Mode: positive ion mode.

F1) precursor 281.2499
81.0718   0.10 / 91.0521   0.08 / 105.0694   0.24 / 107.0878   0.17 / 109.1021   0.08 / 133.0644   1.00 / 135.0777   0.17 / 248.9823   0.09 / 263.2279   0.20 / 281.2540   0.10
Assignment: Low-mass fragments fit 109.1021 C8H13+. Elutes at 0.9 min.

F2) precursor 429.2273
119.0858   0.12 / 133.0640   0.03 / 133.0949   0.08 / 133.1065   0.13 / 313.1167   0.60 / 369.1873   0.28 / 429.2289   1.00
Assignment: Tentative composition C25H33O6+. A better scan would help confirm this. Elutes at 0.8 min.

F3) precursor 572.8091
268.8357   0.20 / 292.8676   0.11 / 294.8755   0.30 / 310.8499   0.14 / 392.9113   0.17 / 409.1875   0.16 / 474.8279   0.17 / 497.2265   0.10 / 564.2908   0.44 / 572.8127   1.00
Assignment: Reads as inorganic or metal-containing ion. Elutes at 0.4 min.

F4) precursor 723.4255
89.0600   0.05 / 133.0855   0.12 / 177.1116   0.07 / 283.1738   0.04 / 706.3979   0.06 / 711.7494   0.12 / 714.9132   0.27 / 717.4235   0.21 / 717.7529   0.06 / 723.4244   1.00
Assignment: Low-mass fragments fit 89.0600 C4H9O2+. Commonly read as 89.0600 (polyethylene glycol unit), though other structures fit. Elutes at 0.3 min.

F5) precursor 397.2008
107.0875   0.09 / 119.0855   0.14 <C9H11+> / 133.0653   0.11 <C9H9O+> / 135.0798   0.21 <C9H11O+> / 157.1023   0.05 / 171.1136   0.04 / 199.1104   0.08 <C14H15O+> / 207.1019   0.20 <C12H15O3+> / 263.1279   0.22 <C15H19O4+> / 397.2018   1.00 <precursor>
Assignment: Tentative composition C24H29O5+. Elutes at 1.1 min.
Ranked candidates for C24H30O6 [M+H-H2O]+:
- 10% Dimethyldibenzylidene sorbitol, Cc1ccc(C2OC3COC(c4ccc(C)c(C)c4)OC3C(C(O)CO)O2)cc1C
- 3% Cc1cc(C)cc(C2OC3COC(c4cc(C)cc(C)c4)OC3C(C(O)CO)O2)c1
- 87% something else

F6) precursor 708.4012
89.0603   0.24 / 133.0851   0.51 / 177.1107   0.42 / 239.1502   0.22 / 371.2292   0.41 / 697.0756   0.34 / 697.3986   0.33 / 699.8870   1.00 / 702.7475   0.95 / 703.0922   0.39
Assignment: Low-mass fragments fit 89.0603 C4H9O2+. Commonly read as 89.0603 (polyethylene glycol unit), though other structures fit. Elutes at 0.3 min.

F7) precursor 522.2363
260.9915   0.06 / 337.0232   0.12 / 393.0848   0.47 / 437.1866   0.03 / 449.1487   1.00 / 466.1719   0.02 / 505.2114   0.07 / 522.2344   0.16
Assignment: Candidate ion formulas, none certain: C23H40NO10S+, score 0.38. Elutes at 0.8 min.

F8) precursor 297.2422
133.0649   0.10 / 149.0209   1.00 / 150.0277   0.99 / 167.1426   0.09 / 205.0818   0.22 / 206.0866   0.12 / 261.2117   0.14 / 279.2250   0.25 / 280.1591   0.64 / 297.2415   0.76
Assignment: Tentative composition C18H33O3+. The call may need more than this one scan. Much of the strong signal is not assigned to this ion. Elutes at 1.1 min.

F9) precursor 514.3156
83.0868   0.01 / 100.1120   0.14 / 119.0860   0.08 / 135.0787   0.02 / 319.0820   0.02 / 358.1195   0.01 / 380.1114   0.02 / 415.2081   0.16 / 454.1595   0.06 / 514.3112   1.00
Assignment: Low-mass fragments fit 119.0860 C9H11+, 100.1120 C6H14N+. Elutes at 0.7 min.

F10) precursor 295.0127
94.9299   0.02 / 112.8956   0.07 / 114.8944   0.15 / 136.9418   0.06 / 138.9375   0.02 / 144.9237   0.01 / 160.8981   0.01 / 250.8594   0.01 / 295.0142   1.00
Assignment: Reads as inorganic or metal-containing ion. Elutes at 0.4 min.

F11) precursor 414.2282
107.0859   0.09 <C8H11+> / 119.0860   0.85 <C9H11+> / 133.0620   0.09 / 135.0799   0.17 <C9H11O+> / 199.1079   0.06 / 247.1271   0.07 / 263.1260   0.30 / 313.1233   0.06 / 397.2015   1.00 <C24H29O5+ (NH3 lost)> / 414.2302   0.65 <precursor>
Assignment: C24H32NO5+; most likely C24H28O5 as [M+NH4]+. No structure assigned. Elutes at 0.8 min.

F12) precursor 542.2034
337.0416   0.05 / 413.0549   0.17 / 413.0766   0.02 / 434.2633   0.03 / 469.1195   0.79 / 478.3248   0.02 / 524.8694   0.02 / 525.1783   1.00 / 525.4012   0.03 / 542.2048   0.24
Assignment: Precursor loses NH3 to 525.1783. Candidate ion formulas, none certain: C34H28N3O4+, score 0.25. Elutes at 1.0 min.

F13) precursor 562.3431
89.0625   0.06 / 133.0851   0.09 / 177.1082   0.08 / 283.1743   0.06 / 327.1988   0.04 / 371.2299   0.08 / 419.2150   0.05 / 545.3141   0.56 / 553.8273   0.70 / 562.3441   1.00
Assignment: Tentative composition C24H52NO13+. The call may need more than this one scan. Elutes at 0.3 min.

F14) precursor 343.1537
77.0407   0.03 / 83.0493   0.01 / 105.0344   0.32 <C7H5O+> / 163.0744   1.00 <C10H11O2+> / 283.0061   0.05 / 283.1129   0.03
Assignment: Tentatively Di(propylene glycol) dibenzoate, CC(COCC(C)OC(=O)c1ccccc1)OC(=O)c1ccccc1 (C20H22O5, [M+H]+). Likely class: Benzene and substituted derivatives. Elutes at 0.9 min.
Ranked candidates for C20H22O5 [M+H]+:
- 69% Di(propylene glycol) dibenzoate, CC(COCC(C)OC(=O)c1ccccc1)OC(=O)c1ccccc1
- 9% 2-(2-benzoyloxypropoxy)propyl benzoate, CC(COC(=O)c1ccccc1)OCC(C)OC(=O)c1ccccc1
- 8% 3-(3-benzoyloxypropoxy)propyl benzoate, O=C(OCCCOCCCOC(=O)c1ccccc1)c1ccccc1
- 8% 2-(1-benzoyloxypropan-2-yloxy)propyl benzoate, CC(COC(=O)c1ccccc1)OC(C)COC(=O)c1ccccc1
- 6% something else

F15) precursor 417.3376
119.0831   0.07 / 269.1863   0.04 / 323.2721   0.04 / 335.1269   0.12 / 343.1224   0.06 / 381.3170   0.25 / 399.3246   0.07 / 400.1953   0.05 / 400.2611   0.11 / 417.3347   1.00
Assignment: Tentative composition C27H45O3+. A better scan would help confirm this. Elutes at 1.1 min.

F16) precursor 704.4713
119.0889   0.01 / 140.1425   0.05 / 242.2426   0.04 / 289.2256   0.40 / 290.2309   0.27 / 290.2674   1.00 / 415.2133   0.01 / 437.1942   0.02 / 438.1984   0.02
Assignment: Candidate ion formulas, none certain: C40H66NO9+, score 0.22. Elutes at 0.8 min.

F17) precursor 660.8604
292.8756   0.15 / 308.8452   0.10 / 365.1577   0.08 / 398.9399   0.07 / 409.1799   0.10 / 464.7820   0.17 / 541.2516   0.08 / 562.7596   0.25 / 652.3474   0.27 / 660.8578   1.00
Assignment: Reads as inorganic or metal-containing ion. Elutes at 0.4 min.

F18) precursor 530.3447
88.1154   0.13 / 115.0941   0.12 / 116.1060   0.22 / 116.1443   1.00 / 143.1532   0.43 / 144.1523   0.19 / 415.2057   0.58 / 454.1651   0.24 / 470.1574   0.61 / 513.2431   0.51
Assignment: Low-mass fragments fit 116.1443 C7H18N+. Elutes at 0.7 min.

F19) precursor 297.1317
105.0697   0.33 <C8H9+> / 133.0643   1.00 <C9H9O+> / 155.0416   0.07 / 297.1279   0.40
Assignment: Tentative composition C15H21O6+. Elutes at 0.6 min.

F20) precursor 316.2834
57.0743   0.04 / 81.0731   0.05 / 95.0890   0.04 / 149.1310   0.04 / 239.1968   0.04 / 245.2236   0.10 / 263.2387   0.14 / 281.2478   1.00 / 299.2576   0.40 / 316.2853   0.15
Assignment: Precursor loses NH3 to 299.2576, H2O + NH3 to 281.2478. Candidate ion formulas, none certain: C18H38NO3+, score 0.74. Under C18H38NO3+: fragments: 299.2576 C18H35O3+, 281.2478 C18H33O2+. Elutes at 1.0 min.

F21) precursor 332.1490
77.0397   0.02 / 105.0339   0.12 <C7H5O+ benzoyl> / 149.0590   1.00 <C9H9O2+> / 315.1224   0.15 <C18H19O5+ (NH3 lost)> / 332.1489   0.07 <precursor>
Assignment: Likely Diethylene glycol dibenzoate, O=C(OCCOCCOC(=O)c1ccccc1)c1ccccc1 (C18H18O5, [M+NH4]+). Likely class: Benzene and substituted derivatives. Elutes at 0.7 min.
Ranked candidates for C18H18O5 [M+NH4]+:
- 87% Diethylene glycol dibenzoate, O=C(OCCOCCOC(=O)c1ccccc1)c1ccccc1
- 13% something else

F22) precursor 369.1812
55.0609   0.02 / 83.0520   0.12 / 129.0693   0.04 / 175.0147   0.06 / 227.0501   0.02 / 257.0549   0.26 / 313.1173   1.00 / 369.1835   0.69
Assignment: Candidate ion formulas, none certain: C21H25N2O4+, score 0.21. Elutes at 0.8 min.

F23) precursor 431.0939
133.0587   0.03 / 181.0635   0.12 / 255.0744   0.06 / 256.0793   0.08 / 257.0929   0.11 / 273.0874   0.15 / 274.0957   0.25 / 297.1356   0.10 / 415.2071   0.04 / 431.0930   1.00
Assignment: Not annotated. Elutes at 0.5 min.

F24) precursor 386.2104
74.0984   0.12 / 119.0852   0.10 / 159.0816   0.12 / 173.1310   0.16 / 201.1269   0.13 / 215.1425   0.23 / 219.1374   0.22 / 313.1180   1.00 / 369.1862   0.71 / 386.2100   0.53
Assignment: Precursor loses NH3 to 369.1862. Low-mass fragments fit 119.0852 C9H11+. Elutes at 1.1 min.

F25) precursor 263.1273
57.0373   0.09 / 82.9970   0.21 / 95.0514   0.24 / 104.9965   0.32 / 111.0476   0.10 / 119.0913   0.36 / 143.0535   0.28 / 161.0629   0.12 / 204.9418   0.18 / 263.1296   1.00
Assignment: Tentative composition C15H19O4+. The call may need more than this one scan. Elutes at 1.1 min.

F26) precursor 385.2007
105.0689   0.08 <C8H9+> / 133.0638   1.00 <C9H9O+> / 251.1292   0.66 <C14H19O4+> / 324.9568   0.10
Assignment: C23H29O5+; most likely C23H28O5 as [M+H]+. No structure assigned. Elutes at 0.9 min.

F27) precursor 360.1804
77.0392   0.03 / 105.0337   0.27 <C7H5O+> / 163.0748   1.00 <C10H11O2+> / 343.1519   0.20 <C20H23O5+ (NH3 lost)> / 360.1756   0.07
Assignment: Tentatively Di(propylene glycol) dibenzoate, CC(COCC(C)OC(=O)c1ccccc1)OC(=O)c1ccccc1 or a related isomer (C20H22O5, [M+NH4]+). Elutes at 0.9 min.
Ranked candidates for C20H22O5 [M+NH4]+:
- 40% Di(propylene glycol) dibenzoate, CC(COCC(C)OC(=O)c1ccccc1)OC(=O)c1ccccc1
- 8% 3-(3-benzoyloxypropoxy)propyl benzoate, O=C(OCCCOCCCOC(=O)c1ccccc1)c1ccccc1
- 4% 2-(2-benzoyloxypropoxy)propyl benzoate, CC(COC(=O)c1ccccc1)OCC(C)OC(=O)c1ccccc1
- 3% 2-(1-benzoyloxypropan-2-yloxy)propyl benzoate, CC(COC(=O)c1ccccc1)OC(C)COC(=O)c1ccccc1
- 45% something else

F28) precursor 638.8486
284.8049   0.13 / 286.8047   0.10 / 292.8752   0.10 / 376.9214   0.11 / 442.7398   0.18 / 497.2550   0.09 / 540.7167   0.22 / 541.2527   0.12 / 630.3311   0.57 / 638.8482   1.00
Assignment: Reads as inorganic or metal-containing ion. Elutes at 0.4 min.

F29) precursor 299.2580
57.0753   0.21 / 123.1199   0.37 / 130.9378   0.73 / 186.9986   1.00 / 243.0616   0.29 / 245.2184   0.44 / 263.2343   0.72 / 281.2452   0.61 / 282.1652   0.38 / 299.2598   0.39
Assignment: Composition C18H35O3+; not identified further. A better scan would help confirm this. Much of the strong signal is not assigned to this ion. Elutes at 1.1 min.

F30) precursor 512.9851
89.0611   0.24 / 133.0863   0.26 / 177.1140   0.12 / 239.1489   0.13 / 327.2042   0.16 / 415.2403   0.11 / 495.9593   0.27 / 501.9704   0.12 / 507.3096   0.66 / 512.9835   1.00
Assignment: Precursor loses NH3 to 495.9593. Low-mass fragments fit 133.0863 C6H13O3+. Commonly read as 133.0863 (polyethylene glycol unit), though other structures fit. Elutes at 0.3 min.

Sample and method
This injection: method: positive ion mode; run type: pooled QC
Data set: Metabolomics Workbench ST000675 - GNPS - Effects of rosiglitazone treatment on lipid composition
